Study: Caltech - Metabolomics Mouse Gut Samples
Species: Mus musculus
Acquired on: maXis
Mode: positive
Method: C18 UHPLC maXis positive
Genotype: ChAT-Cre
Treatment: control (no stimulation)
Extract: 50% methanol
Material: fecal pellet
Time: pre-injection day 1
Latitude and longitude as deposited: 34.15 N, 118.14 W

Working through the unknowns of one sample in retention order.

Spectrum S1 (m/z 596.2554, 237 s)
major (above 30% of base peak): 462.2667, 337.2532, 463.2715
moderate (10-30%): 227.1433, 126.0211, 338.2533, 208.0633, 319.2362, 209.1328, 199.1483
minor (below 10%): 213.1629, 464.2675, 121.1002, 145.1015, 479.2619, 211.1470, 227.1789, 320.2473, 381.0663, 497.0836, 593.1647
The ion is C26H46NO10S2+. Likely class: Steroids and steroid derivatives.
Fragment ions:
m/z 479.2619 C26H39O8+
m/z 464.2675 C22H42NO7S+
m/z 381.0663 C14H21O8S2+
m/z 338.2533 C16H36NO6+
m/z 337.2532 C24H33O+
m/z 227.1789 C17H23+
m/z 227.1433 C16H19O+
m/z 213.1629 C16H21+
m/z 211.1470 C16H19+
m/z 209.1328 C16H17+
m/z 208.0633 C7H14NO4S+
m/z 199.1483 C15H19+
m/z 145.1015 C11H13+
m/z 126.0211 C2H8NO3S+
m/z 121.1002 C9H13+

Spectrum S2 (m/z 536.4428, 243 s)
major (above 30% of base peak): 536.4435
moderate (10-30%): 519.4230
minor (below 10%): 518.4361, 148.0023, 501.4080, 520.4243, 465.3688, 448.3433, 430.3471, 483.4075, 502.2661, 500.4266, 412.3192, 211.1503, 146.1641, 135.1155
Ion C31H58N3O4+, likely [M+H]+ of C31H57N3O4; structure open.

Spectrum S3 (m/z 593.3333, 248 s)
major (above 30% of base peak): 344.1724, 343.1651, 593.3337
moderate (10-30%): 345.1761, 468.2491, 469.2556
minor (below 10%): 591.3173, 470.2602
Ion C33H45N4O6+, likely [M+H]+ of C33H44N4O6; structure open. Likely class: Tetrapyrroles and derivatives.
Structure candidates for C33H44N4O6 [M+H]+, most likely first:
CCC1=C(C)C(=O)NC1CC1=NC(=Cc2[nH]c(CC3NC(=O)C(CC)C3C)c(C)c2CCC(=O)O)C(CCC(=O)O)=C1C (in silico): 12%
CCC=C(C)C(Cc1[nH]c(C=C2N=C(CC3NC(=O)C(C)=C3CC)C(C)=C2CCC(=O)O)c(CCC(=O)O)c1C)NC=O: 4%
none of these: 84%
Fragment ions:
m/z 593.3337 C33H45N4O6+ (precursor)
m/z 469.2556 C26H35N3O5+•
m/z 468.2491 C26H34N3O5+
m/z 344.1724 C19H24N2O4+•
m/z 343.1651 C19H23N2O4+

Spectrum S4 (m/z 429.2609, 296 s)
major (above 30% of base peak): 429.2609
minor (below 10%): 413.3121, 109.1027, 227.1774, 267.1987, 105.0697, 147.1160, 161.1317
Best ion formula, uncertain: C24H38NaO5+.

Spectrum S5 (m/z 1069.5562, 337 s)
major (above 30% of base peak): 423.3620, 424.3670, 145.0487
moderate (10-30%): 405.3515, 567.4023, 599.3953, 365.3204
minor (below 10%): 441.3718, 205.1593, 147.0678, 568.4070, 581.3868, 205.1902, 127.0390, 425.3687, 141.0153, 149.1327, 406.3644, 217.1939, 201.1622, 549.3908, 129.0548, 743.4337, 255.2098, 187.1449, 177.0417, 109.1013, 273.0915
[M+H]+ of C54H84O21; a weak lead is Soyasaponin bg, CC1=C(O)C(=O)CC(OC2CC(C)(C)CC3C4=CCC5C6(C)CCC(OC7OC(C(=O)O)C(O)C(O)C7OC7OC(CO)C(O)C(O)C7OC7OC(C)C(O)C(O)C7O)C(C)(CO)C6CCC5(C)C4(C)CCC23C)O1 or something close to it.
Structure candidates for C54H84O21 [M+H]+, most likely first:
Soyasaponin bg, CC1=C(O)C(=O)CC(OC2CC(C)(C)CC3C4=CCC5C6(C)CCC(OC7OC(C(=O)O)C(O)C(O)C7OC7OC(CO)C(O)C(O)C7OC7OC(C)C(O)C(O)C7O)C(C)(CO)C6CCC5(C)C4(C)CCC23C)O1: 70%
none of these: 30%
Fragment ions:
m/z 743.4337 C42H63O11+
m/z 599.3953 C36H55O7+
m/z 441.3718 C30H49O2+
m/z 423.3620 C30H47O+
m/z 405.3515 C30H45+
m/z 365.3204 C27H41+
m/z 273.0915 C19H13O2+
m/z 255.2098 C19H27+
m/z 217.1939 C16H25+
m/z 205.1593 C14H21O+
m/z 149.1327 C11H17+
m/z 145.0487 C6H9O4+
m/z 129.0548 C6H9O3+
m/z 127.0390 C6H7O3+
m/z 109.1013 C8H13+

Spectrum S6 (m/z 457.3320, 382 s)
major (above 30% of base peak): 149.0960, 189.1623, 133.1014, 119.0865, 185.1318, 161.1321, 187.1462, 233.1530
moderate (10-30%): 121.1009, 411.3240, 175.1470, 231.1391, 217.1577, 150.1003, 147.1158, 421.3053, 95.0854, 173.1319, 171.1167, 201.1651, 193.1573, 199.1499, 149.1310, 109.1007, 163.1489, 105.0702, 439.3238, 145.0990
Ion C29H45O4+, likely [M+H]+ of C29H44O4; structure open.
Structure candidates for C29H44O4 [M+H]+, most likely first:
30-Norhederagenin, C=C1CCC2(C(=O)O)CCC3(C)C(=CCC4C5(C)CCC(O)C(C)(CO)C5CCC43C)C2C1: 11%
CC(C)=CCCC1=C2C(CC3(C)C2CC(O)C2C4(C)CCC(O)C(C)C4CCC23C)OC1=O: 4%
none of these: 85%
Fragment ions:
m/z 411.3240 C28H43O2+ loss of CH2O2
m/z 233.1530 C15H21O2+
m/z 217.1577 C15H21O+
m/z 185.1318 C14H17+
m/z 175.1470 C13H19+
m/z 173.1319 C13H17+
m/z 171.1167 C13H15+
m/z 163.1489 C12H19+
m/z 161.1321 C12H17+
m/z 149.0960 C10H13O+
m/z 147.1158 C11H15+
m/z 133.1014 C10H13+
m/z 121.1009 C9H13+
m/z 109.1007 C8H13+
m/z 105.0702 C8H9+
m/z 95.0854 C7H11+

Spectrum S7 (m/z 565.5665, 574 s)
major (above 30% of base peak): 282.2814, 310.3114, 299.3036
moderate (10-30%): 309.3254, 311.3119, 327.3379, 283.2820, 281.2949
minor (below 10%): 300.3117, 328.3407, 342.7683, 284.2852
Best ion formula, uncertain: C36H73N2O2+. This spectrum alone may not be enough to confirm it.

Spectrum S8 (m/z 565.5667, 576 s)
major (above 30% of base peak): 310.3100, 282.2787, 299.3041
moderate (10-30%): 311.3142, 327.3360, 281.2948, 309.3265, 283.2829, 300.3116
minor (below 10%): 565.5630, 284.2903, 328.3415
[M+H]+ of C36H72N2O2; probably N-[2-(hexadecanoylamino)ethyl]octadecanamide, CCCCCCCCCCCCCCCCCC(=O)NCCNC(=O)CCCCCCCCCCCCCCC or a near isomer. Likely class: Fatty Acyls.
Structure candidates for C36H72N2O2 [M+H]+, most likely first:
N-[2-(hexadecanoylamino)ethyl]octadecanamide, CCCCCCCCCCCCCCCCCC(=O)NCCNC(=O)CCCCCCCCCCCCCCC: 73%
none of these: 27%
Fragment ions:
m/z 565.5630 C36H73N2O2+ (precursor)
m/z 327.3360 C20H43N2O+
m/z 310.3100 C20H40NO+
m/z 309.3265 C20H41N2+
m/z 299.3041 C18H39N2O+
m/z 282.2787 C18H36NO+
m/z 281.2948 C18H37N2+

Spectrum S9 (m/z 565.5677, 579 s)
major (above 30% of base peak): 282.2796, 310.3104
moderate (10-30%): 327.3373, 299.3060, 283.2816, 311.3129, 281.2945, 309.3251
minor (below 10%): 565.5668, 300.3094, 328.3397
[M+H]+ of C36H72N2O2; probably N-[2-(hexadecanoylamino)ethyl]octadecanamide, CCCCCCCCCCCCCCCCCC(=O)NCCNC(=O)CCCCCCCCCCCCCCC or a near isomer. Likely class: Fatty Acyls.
Structure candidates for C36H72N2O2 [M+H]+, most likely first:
N-[2-(hexadecanoylamino)ethyl]octadecanamide, CCCCCCCCCCCCCCCCCC(=O)NCCNC(=O)CCCCCCCCCCCCCCC: 73%
none of these: 27%
Fragment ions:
m/z 565.5668 C36H73N2O2+ (precursor)
m/z 327.3373 C20H43N2O+
m/z 310.3104 C20H40NO+
m/z 309.3251 C20H41N2+
m/z 299.3060 C18H39N2O+
m/z 282.2796 C18H36NO+
m/z 281.2945 C18H37N2+

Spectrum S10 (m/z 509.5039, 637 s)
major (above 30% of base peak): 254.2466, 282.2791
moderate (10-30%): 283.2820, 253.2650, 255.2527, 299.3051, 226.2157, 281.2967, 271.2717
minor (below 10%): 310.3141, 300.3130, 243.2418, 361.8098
[M+H]+ of C32H64N2O2; a weak lead is N-[2-(tetradecanoylamino)ethyl]hexadecanamide, CCCCCCCCCCCCCCCC(=O)NCCNC(=O)CCCCCCCCCCCCC or something close to it. Likely class: Fatty Acyls.
Structure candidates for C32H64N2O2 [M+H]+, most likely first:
N-[2-(tetradecanoylamino)ethyl]hexadecanamide, CCCCCCCCCCCCCCCC(=O)NCCNC(=O)CCCCCCCCCCCCC: 50%
none of these: 50%
Fragment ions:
m/z 299.3051 C18H39N2O+
m/z 282.2791 C18H36NO+
m/z 254.2466 C16H32NO+
m/z 243.2418 C14H31N2O+
m/z 226.2157 C14H28NO+

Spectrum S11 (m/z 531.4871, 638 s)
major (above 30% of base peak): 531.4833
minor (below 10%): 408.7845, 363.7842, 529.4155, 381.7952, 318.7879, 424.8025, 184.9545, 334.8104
The ion is C32H64N2NaO2+. This ion alone may not settle the call.

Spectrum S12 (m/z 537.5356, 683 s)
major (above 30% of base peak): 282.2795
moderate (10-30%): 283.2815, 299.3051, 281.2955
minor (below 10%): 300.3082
[M+H]+ of C34H68N2O2; a weak lead is N-[2-(hexadecanoylamino)ethyl]hexadecanamide, CCCCCCCCCCCCCCCC(=O)NCCNC(=O)CCCCCCCCCCCCCCC or something close to it. Likely class: Fatty Acyls.
Structure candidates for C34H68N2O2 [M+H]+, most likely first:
N-[2-(hexadecanoylamino)ethyl]hexadecanamide, CCCCCCCCCCCCCCCC(=O)NCCNC(=O)CCCCCCCCCCCCCCC: 68%
none of these: 32%
Fragment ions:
m/z 299.3051 C18H39N2O+
m/z 282.2795 C18H36NO+
m/z 281.2955 C18H37N2+

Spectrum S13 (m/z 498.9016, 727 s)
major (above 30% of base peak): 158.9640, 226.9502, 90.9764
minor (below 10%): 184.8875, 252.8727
Likely salt cluster ion: C7H3O10F6Na6+.
